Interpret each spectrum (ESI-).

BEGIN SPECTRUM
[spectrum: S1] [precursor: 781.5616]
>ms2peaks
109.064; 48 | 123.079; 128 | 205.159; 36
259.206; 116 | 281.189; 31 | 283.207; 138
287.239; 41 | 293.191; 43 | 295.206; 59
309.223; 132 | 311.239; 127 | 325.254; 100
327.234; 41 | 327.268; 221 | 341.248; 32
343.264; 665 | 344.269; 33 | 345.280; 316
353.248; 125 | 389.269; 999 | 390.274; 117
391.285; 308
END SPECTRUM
Best ion formula, uncertain: C48H77O8-. Eluted at 7.3 min. Collision energy 60.

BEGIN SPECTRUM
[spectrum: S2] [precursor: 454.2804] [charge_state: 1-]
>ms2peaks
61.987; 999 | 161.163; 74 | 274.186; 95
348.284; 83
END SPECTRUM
Best ion formula, uncertain: C24H40NO7-. Eluted at 7.3 min. Collision energy 60.

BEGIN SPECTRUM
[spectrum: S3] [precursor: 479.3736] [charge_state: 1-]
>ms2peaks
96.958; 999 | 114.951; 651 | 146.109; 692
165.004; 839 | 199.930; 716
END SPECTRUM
Best ion formula, uncertain: C29H51O5-. Much of the strong signal is not assigned to this ion. The spectrum may be mixed. Eluted at 7.5 min. Collision energy 60.

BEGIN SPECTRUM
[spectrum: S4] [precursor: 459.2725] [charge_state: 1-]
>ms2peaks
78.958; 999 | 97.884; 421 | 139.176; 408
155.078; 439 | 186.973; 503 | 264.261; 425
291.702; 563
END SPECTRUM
Best ion formula, uncertain: C25H40NaO6-. Another ion of the same compound would help confirm this. Much of the strong signal is not assigned to this ion. Eluted at 7.6 min. Collision energy 60.

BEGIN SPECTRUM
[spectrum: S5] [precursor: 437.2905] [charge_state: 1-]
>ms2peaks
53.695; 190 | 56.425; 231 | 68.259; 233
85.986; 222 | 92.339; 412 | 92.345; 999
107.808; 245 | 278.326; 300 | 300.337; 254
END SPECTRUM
Best ion formula, uncertain: C25H41O6-. Much of the strong signal is not assigned to this ion. Eluted at 7.8 min. Collision energy 60.

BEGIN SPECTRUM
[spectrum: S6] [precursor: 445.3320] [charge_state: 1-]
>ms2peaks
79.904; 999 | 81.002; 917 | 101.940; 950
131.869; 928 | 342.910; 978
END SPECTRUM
Best ion formula, uncertain: C28H45O4-. Much of the strong signal is not assigned to this ion. Eluted at 8.3 min. Collision energy 60.

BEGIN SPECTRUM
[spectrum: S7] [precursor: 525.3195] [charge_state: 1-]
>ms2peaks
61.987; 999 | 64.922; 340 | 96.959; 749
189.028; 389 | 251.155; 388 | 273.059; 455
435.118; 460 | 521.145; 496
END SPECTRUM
Best ion formula, uncertain: C30H46NaO6-. Another ion of the same compound would help confirm this. Much of the strong signal is not assigned to this ion. Eluted at 8.9 min. Collision energy 60.

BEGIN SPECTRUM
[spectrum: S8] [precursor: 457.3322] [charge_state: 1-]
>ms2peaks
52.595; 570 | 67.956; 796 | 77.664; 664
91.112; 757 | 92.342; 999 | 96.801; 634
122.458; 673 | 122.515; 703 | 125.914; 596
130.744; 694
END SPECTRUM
Best ion formula, uncertain: C29H45O4-. Much of the strong signal is not assigned to this ion. Eluted at 9.0 min. Collision energy 60.

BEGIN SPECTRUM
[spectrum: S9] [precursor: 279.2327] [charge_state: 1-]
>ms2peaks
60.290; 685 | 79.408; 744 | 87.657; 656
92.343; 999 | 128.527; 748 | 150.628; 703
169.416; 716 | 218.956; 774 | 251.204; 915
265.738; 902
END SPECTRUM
Best ion formula, uncertain: C18H31O2-. Much of the strong signal is not assigned to this ion. Eluted at 9.1 min. Collision energy 60.

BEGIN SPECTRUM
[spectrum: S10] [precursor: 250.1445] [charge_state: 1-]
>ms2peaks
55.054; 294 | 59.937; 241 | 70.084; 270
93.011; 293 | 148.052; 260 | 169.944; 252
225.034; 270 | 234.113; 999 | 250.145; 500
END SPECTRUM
Best ion formula, uncertain: C14H20NO3-. Eluted at 9.2 min. Collision energy 60.

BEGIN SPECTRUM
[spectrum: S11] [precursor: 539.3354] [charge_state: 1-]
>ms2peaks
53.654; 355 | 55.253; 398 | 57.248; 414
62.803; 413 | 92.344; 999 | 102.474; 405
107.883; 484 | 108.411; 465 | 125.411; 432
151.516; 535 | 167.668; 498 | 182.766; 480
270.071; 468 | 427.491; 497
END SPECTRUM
Best ion formula, uncertain: C31H48NaO6-. Another ion of the same compound would help confirm this. Much of the strong signal is not assigned to this ion. Eluted at 9.4 min. Collision energy 60.

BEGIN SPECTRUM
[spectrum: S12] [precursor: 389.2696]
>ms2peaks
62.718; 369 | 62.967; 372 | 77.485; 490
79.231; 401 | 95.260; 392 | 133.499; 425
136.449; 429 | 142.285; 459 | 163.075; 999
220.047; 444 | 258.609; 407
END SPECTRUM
Best ion formula, uncertain: C24H37O4-. Much of the strong signal is not assigned to this ion. Eluted at 9.6 min. Collision energy 60.

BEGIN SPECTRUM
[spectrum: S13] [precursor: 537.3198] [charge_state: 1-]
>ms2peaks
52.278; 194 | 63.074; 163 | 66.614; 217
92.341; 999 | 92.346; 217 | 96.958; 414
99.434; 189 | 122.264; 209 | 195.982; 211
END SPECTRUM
Best ion formula, uncertain: C31H46NaO6-. Another ion of the same compound would help confirm this. Much of the strong signal is not assigned to this ion. Eluted at 9.7 min. Collision energy 60.

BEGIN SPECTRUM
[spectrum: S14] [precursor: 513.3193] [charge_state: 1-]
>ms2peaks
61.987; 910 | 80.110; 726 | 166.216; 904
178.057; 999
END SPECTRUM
Best ion formula, uncertain: C29H46NaO6-. Another ion of the same compound would help confirm this. Much of the strong signal is not assigned to this ion. Eluted at 9.7 min. Collision energy 60.

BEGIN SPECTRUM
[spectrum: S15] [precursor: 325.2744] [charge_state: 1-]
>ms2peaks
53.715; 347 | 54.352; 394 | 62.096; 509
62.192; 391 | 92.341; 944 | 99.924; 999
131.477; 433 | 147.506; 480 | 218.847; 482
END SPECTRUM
Best ion formula, uncertain: C20H37O3-. This scan alone may not settle the call. Much of the strong signal is not assigned to this ion. Eluted at 9.7 min. Collision energy 60.

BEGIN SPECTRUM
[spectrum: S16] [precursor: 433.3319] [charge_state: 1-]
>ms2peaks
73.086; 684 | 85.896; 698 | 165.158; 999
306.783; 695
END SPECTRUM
Best ion formula, uncertain: C27H45O4-. This scan alone may not settle the call. Much of the strong signal is not assigned to this ion. Eluted at 9.8 min. Collision energy 60.

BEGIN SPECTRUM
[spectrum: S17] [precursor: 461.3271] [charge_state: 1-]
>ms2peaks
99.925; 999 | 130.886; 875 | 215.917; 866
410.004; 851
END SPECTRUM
Best ion formula, uncertain: C28H45O5-. Much of the strong signal is not assigned to this ion. Eluted at 10.3 min. Collision energy 60.

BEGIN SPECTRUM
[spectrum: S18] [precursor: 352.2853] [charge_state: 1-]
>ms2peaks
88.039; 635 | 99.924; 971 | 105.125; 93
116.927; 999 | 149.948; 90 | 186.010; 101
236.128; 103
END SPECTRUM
Best ion formula, uncertain: C21H38NO3-. Much of the strong signal is not assigned to this ion. Eluted at 10.8 min. Collision energy 60.

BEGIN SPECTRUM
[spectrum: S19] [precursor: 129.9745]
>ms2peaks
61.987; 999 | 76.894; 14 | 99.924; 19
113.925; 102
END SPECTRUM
Reads as inorganic or metal-containing ion. Confidence 0.80. Eluted at 11.3 min. Collision energy 60.

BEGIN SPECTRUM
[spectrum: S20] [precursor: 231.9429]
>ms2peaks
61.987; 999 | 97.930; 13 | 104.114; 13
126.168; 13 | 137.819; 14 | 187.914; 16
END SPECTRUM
Reads as inorganic or metal-containing ion. Confidence 0.65. Eluted at 11.6 min. Collision energy 60.

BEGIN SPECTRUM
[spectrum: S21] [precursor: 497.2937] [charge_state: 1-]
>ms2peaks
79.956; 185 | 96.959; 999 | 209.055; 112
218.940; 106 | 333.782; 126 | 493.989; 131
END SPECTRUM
Best ion formula, uncertain: C27H45O6S-. Eluted at 11.6 min. Collision energy 60.

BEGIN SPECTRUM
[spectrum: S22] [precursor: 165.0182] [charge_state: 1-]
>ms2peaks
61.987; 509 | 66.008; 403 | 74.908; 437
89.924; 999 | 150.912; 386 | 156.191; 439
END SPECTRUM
Reads as inorganic or metal-containing ion. Confidence 0.65. Eluted at 12.0 min. Collision energy 60.

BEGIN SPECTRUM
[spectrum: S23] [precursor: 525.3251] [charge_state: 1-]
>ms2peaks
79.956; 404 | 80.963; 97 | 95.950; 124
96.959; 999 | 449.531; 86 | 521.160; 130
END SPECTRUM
Ion formula C29H49O6S-; adduct and structure open. Another ion of the same compound would help confirm this. Eluted at 12.0 min. Collision energy 60.

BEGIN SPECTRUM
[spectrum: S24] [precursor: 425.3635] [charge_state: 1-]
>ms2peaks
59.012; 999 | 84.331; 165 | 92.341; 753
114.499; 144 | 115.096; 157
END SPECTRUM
Best ion formula, uncertain: C26H49O4-. This scan alone may not settle the call. Much of the strong signal is not assigned to this ion. Eluted at 13.0 min. Collision energy 60.

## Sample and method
Organism: Rattus norvegicus
MS platform: Thermo Q Exactive Orbitrap
Preparation in this study: Feces (100 mg) extracted with 75% methanol, sonicated, centrifuged and filtered; reversed-phase UPLC HSS T3 column, Thermo Q Exactive Orbitrap.
Time: 2 weeks
Dose: 100 mg/kg body weight
Health: CCl4-induced liver fibrosis
Material: feces
Run details: concentration: 100 mg/kg (body weight)
Dataset: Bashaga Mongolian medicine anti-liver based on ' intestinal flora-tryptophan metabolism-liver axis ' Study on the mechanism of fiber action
